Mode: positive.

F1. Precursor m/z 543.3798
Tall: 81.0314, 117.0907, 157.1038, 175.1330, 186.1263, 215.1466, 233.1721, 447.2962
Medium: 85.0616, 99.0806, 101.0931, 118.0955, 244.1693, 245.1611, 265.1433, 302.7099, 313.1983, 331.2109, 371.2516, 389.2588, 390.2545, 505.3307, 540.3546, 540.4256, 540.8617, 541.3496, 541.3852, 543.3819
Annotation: By mass alone: 117.0907 C6H13O2+, 99.0806 C6H11O+. Formula: undetermined. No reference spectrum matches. It comes off at 411 s.

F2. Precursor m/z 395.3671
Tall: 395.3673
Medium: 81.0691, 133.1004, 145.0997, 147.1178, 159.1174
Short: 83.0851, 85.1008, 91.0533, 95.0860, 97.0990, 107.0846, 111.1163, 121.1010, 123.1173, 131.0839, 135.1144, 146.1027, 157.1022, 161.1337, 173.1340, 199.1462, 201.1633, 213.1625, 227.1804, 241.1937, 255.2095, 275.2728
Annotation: Tentative composition C29H47+. Class: Steroids and steroid derivatives. (p = 0.88). It comes off at 412 s.
Possible structures (probability): Ikshusterol, CCC(CCC(C)C1CCC2C3C(O)C=C4CC(O)CCC4(C)C3CCC12C)C(C)C as [M+H-2H2O]+: 0.19 | Stigmast-4-ene-3,6-diol, CCC(CCC(C)C1CCC2C3CC(O)C4=CC(O)CCC4(C)C3CCC12C)C(C)C as [M+H-2H2O]+: 0.04 | CCC(CCC(C)C1CCC2C3C=CC4=CC=CCC4(C)C3CCC12C)C(C)C as [M+H]+: 0.04 | something else: 0.73
Assigned peaks: 81.0691: C6H9+ | 83.0851: C6H11+ | 85.1008: C6H13+ | 91.0533: C7H7+ | 95.0860: C7H11+ | 107.0846: C8H11+ | 111.1163: C8H15+ | 121.1010: C9H13+ | 123.1173: C9H15+ | 133.1004: C10H13+ | 159.1174: C12H15+ | 201.1633: C15H21+ | 213.1625: C16H21+ | 241.1937: C18H25+ | 255.2095: C19H27+ | 275.2728: C20H35+ | 395.3673: precursor

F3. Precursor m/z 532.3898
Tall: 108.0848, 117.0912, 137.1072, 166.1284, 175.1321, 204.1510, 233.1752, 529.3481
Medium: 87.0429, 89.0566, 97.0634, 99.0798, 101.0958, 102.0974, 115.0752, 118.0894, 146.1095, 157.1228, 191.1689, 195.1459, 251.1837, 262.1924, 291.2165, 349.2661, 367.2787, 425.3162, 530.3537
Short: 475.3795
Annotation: By mass alone: 137.1072 C8H13N2+, 117.0912 C6H13O2+, 115.0752 C6H11O2+, 101.0958 C6H13O+. Formula: undetermined. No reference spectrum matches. It comes off at 412 s.

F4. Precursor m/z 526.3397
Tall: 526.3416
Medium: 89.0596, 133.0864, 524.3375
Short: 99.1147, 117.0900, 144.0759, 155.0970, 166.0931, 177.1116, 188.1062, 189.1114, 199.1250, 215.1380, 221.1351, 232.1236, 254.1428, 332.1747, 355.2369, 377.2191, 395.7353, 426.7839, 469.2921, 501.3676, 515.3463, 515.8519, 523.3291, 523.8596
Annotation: By mass alone: 144.0759 C5H10N3O2+, 133.0864 C6H13O3+, 89.0596 C4H9O2+. Formula: undetermined. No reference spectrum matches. It comes off at 415 s.

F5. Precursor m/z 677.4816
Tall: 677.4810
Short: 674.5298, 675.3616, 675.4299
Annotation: Tentative composition C34H70NaO11+. Another ion of the same compound would help confirm this. It comes off at 415 s.

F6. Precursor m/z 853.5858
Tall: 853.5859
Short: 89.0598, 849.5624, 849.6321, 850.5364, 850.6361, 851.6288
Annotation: Tentative composition C42H86NaO15+. Another ion of the same compound would help confirm this. It comes off at 417 s.

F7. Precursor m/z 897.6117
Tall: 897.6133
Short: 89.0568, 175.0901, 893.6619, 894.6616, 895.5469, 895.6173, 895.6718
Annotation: Tentative composition C44H90NaO16+. Another ion of the same compound would help confirm this. It comes off at 417 s.

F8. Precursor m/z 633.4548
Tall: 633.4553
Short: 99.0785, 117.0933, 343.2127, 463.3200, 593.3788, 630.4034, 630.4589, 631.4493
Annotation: Tentative composition C32H66NaO10+. Another ion of the same compound would help confirm this. It comes off at 417 s.

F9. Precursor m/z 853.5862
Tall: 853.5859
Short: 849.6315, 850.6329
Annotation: Tentative composition C42H86NaO15+. Another ion of the same compound would help confirm this. It comes off at 418 s.

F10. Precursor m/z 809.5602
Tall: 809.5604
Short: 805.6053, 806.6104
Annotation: Tentative composition C40H82NaO14+. Another ion of the same compound would help confirm this. It comes off at 418 s.

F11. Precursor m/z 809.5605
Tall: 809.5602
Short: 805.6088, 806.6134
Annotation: Tentative composition C40H82NaO14+. Another ion of the same compound would help confirm this. It comes off at 419 s.

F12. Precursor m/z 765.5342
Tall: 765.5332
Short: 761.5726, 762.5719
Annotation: Tentative composition C38H78NaO13+. Another ion of the same compound would help confirm this. It comes off at 419 s.

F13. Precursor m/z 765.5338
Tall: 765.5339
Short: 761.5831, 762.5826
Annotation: Tentative composition C38H78NaO13+. Another ion of the same compound would help confirm this. It comes off at 419 s.

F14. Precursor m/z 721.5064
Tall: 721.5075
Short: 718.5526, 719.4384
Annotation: The ion is C36H74NaO12+. Another ion of the same compound would help confirm this. It comes off at 420 s.

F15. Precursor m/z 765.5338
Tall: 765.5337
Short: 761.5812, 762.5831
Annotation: Tentative composition C38H78NaO13+. Another ion of the same compound would help confirm this. It comes off at 420 s.
